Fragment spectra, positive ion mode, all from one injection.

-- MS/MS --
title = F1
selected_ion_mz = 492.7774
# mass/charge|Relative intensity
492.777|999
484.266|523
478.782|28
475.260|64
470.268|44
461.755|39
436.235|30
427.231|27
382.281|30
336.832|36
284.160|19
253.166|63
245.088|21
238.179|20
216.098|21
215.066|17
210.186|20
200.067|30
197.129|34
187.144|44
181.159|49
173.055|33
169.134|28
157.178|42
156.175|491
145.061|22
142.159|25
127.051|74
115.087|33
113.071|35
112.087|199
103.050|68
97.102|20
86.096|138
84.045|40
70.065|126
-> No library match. Formula: undetermined. Low-mass fragments fit 173.055 C6H9N2O4+, 169.134 C9H17N2O+, 156.175 C10H22N+, 115.087 C5H11N2O+, 113.071 C5H9N2O+, 86.096 C5H12N+, 84.045 C4H6NO+, 70.065 C4H8N+. tR 448 s.

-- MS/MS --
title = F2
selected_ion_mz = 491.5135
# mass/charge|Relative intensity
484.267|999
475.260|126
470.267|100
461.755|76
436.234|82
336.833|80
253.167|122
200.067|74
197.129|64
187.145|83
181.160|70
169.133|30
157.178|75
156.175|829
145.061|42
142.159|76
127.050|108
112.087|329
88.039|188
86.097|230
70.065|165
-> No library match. Formula: undetermined. Low-mass fragments fit 156.175 C10H22N+, 142.159 C9H20N+, 127.050 C5H7N2O2+, 88.039 C3H6NO2+, 86.097 C5H12N+, 70.065 C4H8N+. tR 436 s.

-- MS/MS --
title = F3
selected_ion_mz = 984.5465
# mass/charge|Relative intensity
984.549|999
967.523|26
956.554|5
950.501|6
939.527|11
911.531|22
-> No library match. Formula: undetermined. Precursor loses NH3 to 967.523, CO to 956.554, CH3NO to 939.527. tR 483 s.

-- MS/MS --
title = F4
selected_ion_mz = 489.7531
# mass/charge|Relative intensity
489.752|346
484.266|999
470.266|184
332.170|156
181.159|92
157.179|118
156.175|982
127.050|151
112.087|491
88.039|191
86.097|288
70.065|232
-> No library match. Formula: undetermined. Low-mass fragments fit 156.175 C10H22N+, 127.050 C5H7N2O2+, 88.039 C3H6NO2+, 86.097 C5H12N+, 70.065 C4H8N+. tR 438 s.

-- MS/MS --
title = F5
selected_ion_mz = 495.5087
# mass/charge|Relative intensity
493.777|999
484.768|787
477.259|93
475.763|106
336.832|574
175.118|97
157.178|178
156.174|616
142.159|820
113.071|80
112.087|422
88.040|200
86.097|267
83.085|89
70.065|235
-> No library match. Formula: undetermined. Low-mass fragments fit 156.174 C10H22N+, 142.159 C9H20N+, 113.071 C5H9N2O+, 88.040 C3H6NO2+, 86.097 C5H12N+, 83.085 C6H11+, 70.065 C4H8N+. tR 437 s.

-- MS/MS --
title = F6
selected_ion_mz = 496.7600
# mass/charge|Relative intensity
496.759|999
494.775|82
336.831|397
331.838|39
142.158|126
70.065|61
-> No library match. Formula: undetermined. Low-mass fragments fit 142.158 C9H20N+, 70.065 C4H8N+. tR 455 s.

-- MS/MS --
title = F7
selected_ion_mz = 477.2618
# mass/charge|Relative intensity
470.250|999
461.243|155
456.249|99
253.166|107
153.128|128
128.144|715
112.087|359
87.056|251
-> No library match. Formula: undetermined. Low-mass fragments fit 153.128 C10H17O+, 128.144 C8H18N+, 87.056 C3H7N2O+. tR 443 s.

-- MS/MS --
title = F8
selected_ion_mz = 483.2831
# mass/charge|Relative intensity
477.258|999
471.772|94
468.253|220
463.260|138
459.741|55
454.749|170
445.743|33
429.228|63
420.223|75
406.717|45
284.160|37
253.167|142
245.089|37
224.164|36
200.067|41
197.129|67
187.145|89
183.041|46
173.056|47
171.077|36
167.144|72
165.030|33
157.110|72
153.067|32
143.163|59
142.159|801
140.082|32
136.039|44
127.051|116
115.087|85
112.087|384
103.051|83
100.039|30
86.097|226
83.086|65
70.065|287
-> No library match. Formula: undetermined. Low-mass fragments fit 167.144 C11H19O+, 142.159 C9H20N+, 115.087 C5H11N2O+, 86.097 C5H12N+, 83.086 C6H11+, 70.065 C4H8N+. tR 438 s.

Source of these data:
Organism: Pseudoalteromonas
Mass spectrometer: impact II
Extract: Lyophilized
Strain: DL2-H6
Medium: agar
Data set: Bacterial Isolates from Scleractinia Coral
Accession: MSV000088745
